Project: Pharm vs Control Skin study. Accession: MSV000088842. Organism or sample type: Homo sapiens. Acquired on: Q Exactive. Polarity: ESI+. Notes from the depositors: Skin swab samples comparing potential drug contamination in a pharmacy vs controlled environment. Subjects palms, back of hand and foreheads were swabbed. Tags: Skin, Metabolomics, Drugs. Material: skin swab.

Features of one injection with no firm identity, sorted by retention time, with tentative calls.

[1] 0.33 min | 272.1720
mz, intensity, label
62.026, 5, 
64.941, 5, 
70.066, 100, C4H8N+
73.936, 5, 
116.071, 16, C5H10NO2+ loss of C6H12N4O
139.050, 8, C6H7N2O2+ loss of C5H15N3O
145.895, 6, 
164.082, 6, C8H10N3O+ loss of C3H12N2O2
169.134, 10, C9H17N2O+ loss of C2H5N3O2
175.119, 19, C6H15N4O2+ loss of C5H7NO
186.985, 13, 
195.175, 6, 
213.123, 9, C10H17N2O3+ loss of CH5N3
254.114, 25, 
272.174, 47, precursor
What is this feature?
C11H22N5O3+; most likely C11H21N5O3 as [M+H]+. No structure assigned.
Chance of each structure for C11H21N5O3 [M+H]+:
Prolylarginine, N=C(N)NCCCC(NC(=O)C1CCCN1)C(=O)O: 0.13
NC(N)=NCCCC(N)C(=O)N1CCCC1C(=O)O: 0.04
not listed: 0.83

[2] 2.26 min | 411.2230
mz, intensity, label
69.034, 23, C4H5O+
73.029, 7, C3H5O2+
83.049, 21, C5H7O+
85.028, 5, C4H5O2+
86.968, 4, 
87.044, 63, C4H7O2+
89.060, 100, C4H9O2+
99.044, 35, C5H7O2+
111.044, 39, C6H7O2+
125.060, 11, C7H9O2+
131.071, 21, C6H11O3+
132.071, 5, 
133.086, 33, C6H13O3+
151.097, 7, C6H15O4+
155.071, 19, C8H11O3+
175.097, 6, C8H15O4+
199.096, 10, C10H15O4+
208.924, 4, 
217.107, 5, C10H17O5+ loss of C8H18O5
218.877, 5, 
228.160, 6, 
310.068, 5, 
369.838, 5, 
411.221, 9, precursor
What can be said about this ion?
C18H35O10+; most likely C18H34O10 as [M+H]+. No structure assigned.
Chance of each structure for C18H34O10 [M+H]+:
OCCOCCOCCOC1COC2C(OCCOCCOCCO)COC12 (in silico): 0.10
not listed: 0.90

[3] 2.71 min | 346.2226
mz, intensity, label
50.067, 4, 
69.034, 27, C4H5O+
73.029, 7, C3H5O2+
83.049, 4, C5H7O+
87.044, 15, C4H7O2+
89.060, 100, C4H9O2+
99.044, 40, C5H7O2+
100.052, 6, 
101.136, 5, 
109.065, 6, C7H9O+
111.044, 6, C6H7O2+
122.065, 9, 
123.044, 7, C7H7O2+
129.055, 14, C6H9O3+
133.086, 40, C6H13O3+
137.060, 6, C8H9O2+
149.097, 5, C10H13O+ loss of C7H19NO5
155.070, 9, C8H11O3+ loss of C9H21NO3
165.056, 6, 
173.081, 12, C8H13O4+ loss of C9H19NO2
177.112, 10, C8H17O4+ loss of C9H15NO2
183.102, 5, C10H15O3+ loss of C7H17NO3
191.070, 6, 
193.050, 9, 
193.901, 4, 
194.053, 11, 
206.010, 6, 
211.753, 5, 
265.144, 22, C15H21O4+ loss of C2H11NO2
277.754, 5, 
314.111, 12, 
Best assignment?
C17H32NO6+; most likely C17H28O6 as [M+NH4]+. No structure assigned.

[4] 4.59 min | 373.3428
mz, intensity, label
56.996, 4, 
67.055, 6, C5H7+
78.013, 11, 
78.018, 4, 
83.086, 7, C6H11+
95.086, 8, C7H11+
123.081, 5, C8H11O+
145.912, 4, 
268.264, 100, C17H34NO+ loss of C4H11NO2
312.067, 14, 
343.082, 6, 
373.343, 56, precursor
Annotation?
C21H45N2O3+; most likely C21H44N2O3 as [M+H]+. No structure assigned.

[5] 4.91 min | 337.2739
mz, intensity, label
67.055, 39, C5H7+
71.086, 44, C5H11+
78.018, 72, 
81.070, 43, C6H9+
93.070, 57, C7H9+
95.085, 81, C7H11+
97.065, 40, C6H9O+
111.044, 38, C6H7O2+
121.101, 61, C9H13+
176.184, 35, 
310.705, 33, 
312.068, 100, 
312.105, 38, 
337.273, 79, precursor
Which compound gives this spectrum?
Best ion formula, uncertain: C21H37O3+.

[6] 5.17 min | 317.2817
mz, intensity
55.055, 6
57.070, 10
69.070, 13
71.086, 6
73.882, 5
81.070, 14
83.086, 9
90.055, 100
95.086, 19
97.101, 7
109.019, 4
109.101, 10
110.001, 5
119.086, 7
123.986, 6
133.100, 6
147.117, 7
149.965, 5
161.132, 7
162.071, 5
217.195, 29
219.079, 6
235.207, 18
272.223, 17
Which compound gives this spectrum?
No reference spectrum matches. No formula scored well. Precursor loses C2H7N to 272.223. Fragments with one fitting formula: 109.101 C8H13+, 97.101 C7H13+, 95.086 C7H11+, 90.055 C3H8NO2+, 83.086 C6H11+, 81.070 C6H9+, 71.086 C5H11+, 69.070 C5H9+.

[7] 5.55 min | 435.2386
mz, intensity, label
61.067, 5, 
78.023, 9, 
129.974, 7, 
256.321, 10, 
312.073, 11, 
312.105, 12, 
312.136, 10, 
355.282, 100, C19H40NaO4+ loss of SO3
Best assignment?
Tentatively 2-[2-(2-tridecoxyethoxy)ethoxy]ethyl hydrogen sulfate, CCCCCCCCCCCCCOCCOCCOCCOS(=O)(=O)O or a related isomer (C19H40O7S, [M+Na]+).
Chance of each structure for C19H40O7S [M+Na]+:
2-[2-(2-tridecoxyethoxy)ethoxy]ethyl hydrogen sulfate, CCCCCCCCCCCCCOCCOCCOCCOS(=O)(=O)O: 0.65
not listed: 0.35

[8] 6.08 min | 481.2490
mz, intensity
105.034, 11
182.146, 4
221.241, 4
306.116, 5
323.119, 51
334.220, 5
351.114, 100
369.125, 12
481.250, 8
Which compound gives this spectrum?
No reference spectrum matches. Ranked ion formulas (unconfirmed): C31H33N2O3+ (81% of fragment height). If right, neutral C31H32N2O3, [M+H]+. If C31H33N2O3+: peaks explained: 369.125 C23H17N2O3+, 351.114 C23H15N2O2+, 323.119 C22H15N2O+, 105.034 C7H5O+.

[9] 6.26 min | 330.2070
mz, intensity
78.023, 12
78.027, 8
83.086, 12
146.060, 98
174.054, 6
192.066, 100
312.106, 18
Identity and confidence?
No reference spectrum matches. Ranked ion formulas (unconfirmed): C20H28NO3+ (64% of fragment height). Fragments with one fitting formula: 83.086 C6H11+.

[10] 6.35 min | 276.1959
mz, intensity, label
83.086, 12, C6H11+ loss of C11H15NO2
120.045, 100, C7H6NO+ loss of C10H20O
138.055, 48, C7H8NO2+ loss of C10H18
Best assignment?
[M+H]+ of C17H25NO2; best candidate, uncertain: Menthyl anthranilate, CC1CCC(C(C)C)C(OC(=O)c2ccccc2N)C1. Likely class: Prenol lipids.
Chance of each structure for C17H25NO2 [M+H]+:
Menthyl anthranilate, CC1CCC(C(C)C)C(OC(=O)c2ccccc2N)C1: 0.69
Citronellyl anthranilate, CC(C)=CCCC(C)CCOC(=O)c1ccccc1N: 0.15
not listed: 0.16

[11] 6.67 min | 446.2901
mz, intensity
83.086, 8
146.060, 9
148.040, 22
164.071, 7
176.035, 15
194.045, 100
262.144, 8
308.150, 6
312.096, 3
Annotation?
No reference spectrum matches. Ranked ion formulas (unconfirmed): C26H40NO5+ (80% of fragment height). If C26H40NO5+: assigned ions: 308.150 C16H22NO5+, 262.144 C15H20NO3+, 194.045 C9H8NO4+, 176.035 C9H6NO3+, 164.071 C9H10NO2+, 148.040 C8H6NO2+, 146.060 C9H8NO+, 83.086 C6H11+.

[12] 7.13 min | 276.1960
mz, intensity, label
78.021, 8, 
78.025, 13, 
83.086, 20, C6H11+ loss of C11H15NO2
96.916, 7, 
120.044, 100, C7H6NO+ loss of C10H20O
138.055, 59, C7H8NO2+ loss of C10H18
266.174, 8, 
What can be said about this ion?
[M+H]+ of C17H25NO2; best candidate, uncertain: Menthyl anthranilate, CC1CCC(C(C)C)C(OC(=O)c2ccccc2N)C1. Likely class: Prenol lipids.
Chance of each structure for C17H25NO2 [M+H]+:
Menthyl anthranilate, CC1CCC(C(C)C)C(OC(=O)c2ccccc2N)C1: 0.68
Citronellyl anthranilate, CC(C)=CCCC(C)CCOC(=O)c1ccccc1N: 0.15
not listed: 0.17
